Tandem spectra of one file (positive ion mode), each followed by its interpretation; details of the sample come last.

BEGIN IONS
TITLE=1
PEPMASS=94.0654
53.039 16 C4H5+ (C2H3N lost)
55.054 5 C4H7+ (C2HN lost)
58.994 3
65.038 4 C5H5+ (CH3N lost)
67.054 5 C5H7+ (HCN lost)
71.029 7
77.010 6
78.033 12 C5H4N+ (CH4 lost)
82.013 5
94.065 100 precursor
END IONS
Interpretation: Ion formula C6H8N+; adduct and structure open. This scan alone may not settle the call. Confidence 0.96. RT = 10.3 min

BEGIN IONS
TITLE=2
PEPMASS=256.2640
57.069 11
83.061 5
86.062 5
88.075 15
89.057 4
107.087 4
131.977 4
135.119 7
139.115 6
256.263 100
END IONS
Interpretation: [M+H]+ of C16H33NO; a weak lead is Palmitamide, CCCCCCCCCCCCCCCC(N)=O or something close to it. RT = 10.5 min

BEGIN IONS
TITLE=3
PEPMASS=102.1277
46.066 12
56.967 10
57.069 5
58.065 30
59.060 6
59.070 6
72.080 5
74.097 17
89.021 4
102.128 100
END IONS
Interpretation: Ion formula C6H16N+; adduct and structure open. This scan alone may not settle the call. RT = 10.5 min

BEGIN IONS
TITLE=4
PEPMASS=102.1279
46.066 9 C2H8N+ (C4H8 lost)
56.963 3
58.065 42 C3H8N+ (C3H8 lost)
59.061 16
60.044 5
72.082 7
74.096 17 C4H12N+ (C2H4 lost)
88.023 4
100.024 6
102.128 100 precursor
END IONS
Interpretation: Tentatively Triethylamine, CCN(CC)CC (C6H15N, [M+H]+). Class: Organonitrogen compounds. This scan alone may not settle the call. Confidence 0.63. RT = 10.9 min.
Structure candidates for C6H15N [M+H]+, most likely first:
  Triethylamine, CCN(CC)CC (63%)
  none of these (37%)

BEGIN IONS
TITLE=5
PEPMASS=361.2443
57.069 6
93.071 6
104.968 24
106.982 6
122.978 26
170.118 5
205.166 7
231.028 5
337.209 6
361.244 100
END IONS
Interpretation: Small ions: 170.118 C9H16NO2+, 93.071 C7H9+, 57.069 C4H9+. No confident formula. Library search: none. RT = 10.6 min

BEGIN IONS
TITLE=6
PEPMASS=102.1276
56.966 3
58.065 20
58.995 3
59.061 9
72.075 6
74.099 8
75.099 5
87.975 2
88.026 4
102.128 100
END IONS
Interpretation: Ion formula C6H16N+; adduct and structure open. This scan alone may not settle the call. RT = 10.9 min

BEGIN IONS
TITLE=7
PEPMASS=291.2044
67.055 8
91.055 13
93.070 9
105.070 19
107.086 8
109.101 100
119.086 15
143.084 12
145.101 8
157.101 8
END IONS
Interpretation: Small ions: 145.101 C11H13+, 109.101 C8H13+, 107.086 C8H11+, 93.070 C7H9+, 91.055 C7H7+, 67.055 C5H7+. No confident formula. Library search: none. RT = 10.7 min

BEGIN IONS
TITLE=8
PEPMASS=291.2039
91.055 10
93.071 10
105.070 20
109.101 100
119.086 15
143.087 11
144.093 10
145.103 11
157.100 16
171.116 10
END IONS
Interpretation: Small ions: 109.101 C8H13+, 93.071 C7H9+, 91.055 C7H7+. No confident formula. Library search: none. RT = 10.8 min

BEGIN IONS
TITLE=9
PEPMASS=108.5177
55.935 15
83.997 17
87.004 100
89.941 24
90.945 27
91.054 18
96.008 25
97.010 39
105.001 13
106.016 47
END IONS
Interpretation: No confident formula. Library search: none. RT = 10.5 min

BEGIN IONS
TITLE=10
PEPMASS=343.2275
81.070 12 C6H9+
95.086 14 C7H11+
109.102 12 C8H13+
125.059 25 C7H9O2+
145.066 11
149.133 10 C11H17+ (C11H14O3 lost)
152.071 54
153.055 100 C8H9O3+ (C14H22 lost)
191.178 26 C14H23+ (C8H8O3 lost)
343.231 19
END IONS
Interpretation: Likely formula C22H30O3 ([M+H]+, ion C22H31O3+). Confidence 0.85. RT = 10.8 min

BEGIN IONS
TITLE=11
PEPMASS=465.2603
83.084 13
97.101 12 C7H13+
98.984 36 H4O4P+
155.011 100 C3H8O5P+
171.136 13
229.045 12
237.218 17
237.228 11
311.256 85 C19H35O3+ (C3H7O5P lost)
312.261 20
END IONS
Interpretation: Best ion formula, uncertain: C22H42O8P+. Class: Glycerophospholipids. This scan alone may not settle the call. Confidence 0.79. RT = 10.7 min

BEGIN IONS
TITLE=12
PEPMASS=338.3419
81.069 38
83.085 53 C6H11+
95.085 35 C7H11+
97.102 66 C7H13+
109.102 35 C8H13+
135.117 35 C10H15+
303.312 34
321.314 38 C22H41O+ (NH3 lost)
321.327 32
338.344 100 precursor
END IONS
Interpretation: Likely formula C22H43NO ([M+H]+, ion C22H44NO+). Class: Fatty Acyls. Confidence 0.94. RT = 10.5 min

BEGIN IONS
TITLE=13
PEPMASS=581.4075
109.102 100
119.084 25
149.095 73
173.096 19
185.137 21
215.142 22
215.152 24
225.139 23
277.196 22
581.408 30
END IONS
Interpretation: Small ions: 109.102 C8H13+. No confident formula. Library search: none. RT = 10.8 min

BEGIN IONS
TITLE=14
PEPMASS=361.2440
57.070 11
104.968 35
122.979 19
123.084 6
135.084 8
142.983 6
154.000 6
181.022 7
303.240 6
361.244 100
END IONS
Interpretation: Small ions: 57.070 C4H9+. No confident formula. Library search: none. RT = 10.6 min

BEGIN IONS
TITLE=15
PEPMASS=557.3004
81.069 15 C6H9+
85.101 12 C6H13+
95.085 19 C7H11+
109.100 15 C8H13+
239.236 65 C16H31O+
240.241 13
313.275 100 C19H37O3+
314.280 19
331.285 34 C19H39O4+
332.292 10
END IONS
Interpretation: Tentatively the lipid SQMG 16:0 (C25H48O11S, [M+H]+). Confidence 0.63. RT = 10.3 min

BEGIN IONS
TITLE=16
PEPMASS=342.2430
95.086 16 C7H11+
109.100 11
121.101 11 C9H13+
125.060 15 C7H9O2+
152.070 100 C8H10NO2+ (C14H22 lost)
153.055 87
191.179 61 C14H23+ (C8H9NO2 lost)
205.086 11
218.124 16
342.241 59 precursor
END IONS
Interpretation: Likely formula C22H31NO2 ([M+H]+, ion C22H32NO2+). This scan alone may not settle the call. Confidence 0.85. RT = 10.8 min

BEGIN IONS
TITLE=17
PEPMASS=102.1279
46.066 18 C2H8N+ (C4H8 lost)
51.024 3
56.965 3
58.065 42 C3H8N+ (C3H8 lost)
59.060 14
72.083 4
74.097 15 C4H12N+ (C2H4 lost)
79.021 4
95.019 3
102.127 100 precursor
END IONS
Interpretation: Tentatively Triethylamine, CCN(CC)CC (C6H15N, [M+H]+). Class: Organonitrogen compounds. This scan alone may not settle the call. Confidence 0.61. RT = 10.6 min.
Structure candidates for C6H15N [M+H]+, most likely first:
  Triethylamine, CCN(CC)CC (61%)
  none of these (39%)

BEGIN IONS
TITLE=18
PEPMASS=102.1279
46.064 4 C2H8N+ (C4H8 lost)
57.069 6
58.065 44 C3H8N+ (C3H8 lost)
59.061 20
59.068 4
74.097 22 C4H12N+ (C2H4 lost)
76.101 4
88.023 7
100.077 4
102.128 100 precursor
END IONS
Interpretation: Tentatively Triethylamine, CCN(CC)CC (C6H15N, [M+H]+). Class: Organonitrogen compounds. This scan alone may not settle the call. Confidence 0.54. RT = 10.6 min.
Structure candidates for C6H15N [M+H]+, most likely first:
  Triethylamine, CCN(CC)CC (54%)
  hexylamine, CCCCCCN (9%)
  none of these (37%)

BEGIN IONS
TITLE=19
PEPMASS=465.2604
81.069 14 C6H9+
83.086 18 C6H11+
93.070 12 C7H9+
98.984 34 H4O4P+
155.010 96 C3H8O5P+
171.139 18 C10H19O2+
237.228 18
311.259 100 C19H35O3+ (C3H7O5P lost)
312.259 13
447.259 15
END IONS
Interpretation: Best ion formula, uncertain: C22H42O8P+. Class: Glycerophospholipids. Confidence 0.81. RT = 10.7 min

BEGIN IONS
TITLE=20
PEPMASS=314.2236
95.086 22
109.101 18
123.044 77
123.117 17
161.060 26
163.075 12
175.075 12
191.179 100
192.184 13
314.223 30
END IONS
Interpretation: Small ions: 123.117 C9H15+, 109.101 C8H13+, 95.086 C7H11+. No confident formula. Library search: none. RT = 10.4 min

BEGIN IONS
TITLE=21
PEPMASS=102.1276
46.065 16 C2H8N+ (C4H8 lost)
56.965 12
58.065 47 C3H8N+ (C3H8 lost)
59.060 16
72.081 6 C4H10N+ (C2H6 lost)
74.095 18
77.038 6
82.013 6
100.111 6
102.128 100 precursor
END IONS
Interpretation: Tentatively Triethylamine, CCN(CC)CC (C6H15N, [M+H]+). Class: Organonitrogen compounds. This scan alone may not settle the call. Confidence 0.61. RT = 10.4 min.
Structure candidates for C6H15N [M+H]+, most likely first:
  Triethylamine, CCN(CC)CC (61%)
  none of these (39%)

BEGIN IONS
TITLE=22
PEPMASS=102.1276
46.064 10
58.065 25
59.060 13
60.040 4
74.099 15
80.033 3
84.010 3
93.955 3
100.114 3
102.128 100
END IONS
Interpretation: Ion formula C6H16N+; adduct and structure open. This scan alone may not settle the call. RT = 10.4 min

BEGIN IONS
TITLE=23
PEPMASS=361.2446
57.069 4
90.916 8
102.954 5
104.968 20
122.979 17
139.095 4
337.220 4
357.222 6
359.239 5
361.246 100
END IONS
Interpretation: Small ions: 57.069 C4H9+. No confident formula. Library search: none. RT = 10.7 min

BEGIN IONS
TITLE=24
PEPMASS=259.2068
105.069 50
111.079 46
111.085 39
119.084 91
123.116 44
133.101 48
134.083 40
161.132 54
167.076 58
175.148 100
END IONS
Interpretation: Best ion formula, uncertain: C18H27O+. This scan alone may not settle the call. RT = 10.6 min

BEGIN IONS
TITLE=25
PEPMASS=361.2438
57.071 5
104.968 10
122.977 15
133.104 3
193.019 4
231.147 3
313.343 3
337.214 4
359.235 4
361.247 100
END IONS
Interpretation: Small ions: 57.071 C4H9+. No confident formula. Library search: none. RT = 10.7 min

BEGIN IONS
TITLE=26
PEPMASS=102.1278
46.065 12 C2H8N+ (C4H8 lost)
53.012 3
53.998 4
57.045 4
58.065 49 C3H8N+ (C3H8 lost)
59.062 6
60.046 8
74.096 17 C4H12N+ (C2H4 lost)
88.023 5
102.128 100 precursor
END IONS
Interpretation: Tentatively Triethylamine, CCN(CC)CC (C6H15N, [M+H]+). Class: Organonitrogen compounds. This scan alone may not settle the call. Confidence 0.54. RT = 10.7 min.
Structure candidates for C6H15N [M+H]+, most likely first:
  Triethylamine, CCN(CC)CC (54%)
  hexylamine, CCCCCCN (9%)
  none of these (37%)

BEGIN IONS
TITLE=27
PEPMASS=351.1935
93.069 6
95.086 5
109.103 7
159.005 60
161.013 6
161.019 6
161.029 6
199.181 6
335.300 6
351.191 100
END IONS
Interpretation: Small ions: 95.086 C7H11+, 93.069 C7H9+. No confident formula. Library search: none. RT = 10.4 min

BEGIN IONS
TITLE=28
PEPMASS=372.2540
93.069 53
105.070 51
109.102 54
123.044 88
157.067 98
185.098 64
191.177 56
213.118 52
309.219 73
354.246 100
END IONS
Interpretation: Small ions: 109.102 C8H13+, 105.070 C8H9+, 93.069 C7H9+. No confident formula. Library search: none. RT = 10.4 min

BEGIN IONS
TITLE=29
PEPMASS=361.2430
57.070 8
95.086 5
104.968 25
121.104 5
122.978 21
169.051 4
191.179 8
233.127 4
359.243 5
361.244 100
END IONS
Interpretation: Small ions: 95.086 C7H11+, 57.070 C4H9+. No confident formula. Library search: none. RT = 10.4 min

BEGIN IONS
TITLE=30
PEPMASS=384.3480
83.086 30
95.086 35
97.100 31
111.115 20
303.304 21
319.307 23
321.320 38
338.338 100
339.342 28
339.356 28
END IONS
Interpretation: Best ion formula, uncertain: C23H46NO3+. RT = 10.8 min

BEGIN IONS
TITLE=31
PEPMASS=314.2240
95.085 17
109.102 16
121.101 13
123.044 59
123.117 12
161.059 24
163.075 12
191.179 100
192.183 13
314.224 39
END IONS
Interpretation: Small ions: 123.117 C9H15+, 121.101 C9H13+, 109.102 C8H13+, 95.085 C7H11+. No confident formula. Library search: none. RT = 10.4 min

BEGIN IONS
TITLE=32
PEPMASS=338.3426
55.054 37 C4H7+
57.070 37 C4H9+
83.086 62 C6H11+
95.086 51 C7H11+
97.101 64 C7H13+
100.075 41 C5H10NO+
121.103 36
123.117 33 C9H15+
321.313 37 C22H41O+ (NH3 lost)
338.344 100 precursor
END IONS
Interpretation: Likely formula C22H43NO ([M+H]+, ion C22H44NO+). Class: Fatty Acyls. Confidence 0.91. RT = 10.5 min

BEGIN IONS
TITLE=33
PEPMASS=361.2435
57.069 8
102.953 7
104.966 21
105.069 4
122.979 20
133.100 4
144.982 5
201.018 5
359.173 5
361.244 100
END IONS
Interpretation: Small ions: 57.069 C4H9+. No confident formula. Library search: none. RT = 10.6 min

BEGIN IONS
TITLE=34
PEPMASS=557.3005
57.070 9 C4H9+
95.085 15 C7H11+
109.102 17 C8H13+
191.004 7 C2H7O10+
239.237 46 C16H31O+
240.248 10
313.275 100 C19H37O3+
314.277 15
314.295 8
331.287 28
END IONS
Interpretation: Tentatively the lipid SQMG 16:0 (C25H48O11S, [M+H]+). This scan alone may not settle the call. Confidence 0.61. RT = 10.3 min

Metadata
Organism: Dictyotales
MS platform: UHPLC-ESI-MS qTof
Preparation in this study: Algal samples extracted, analysed by UHPLC-ESI-qTOF MS/MS.
Project: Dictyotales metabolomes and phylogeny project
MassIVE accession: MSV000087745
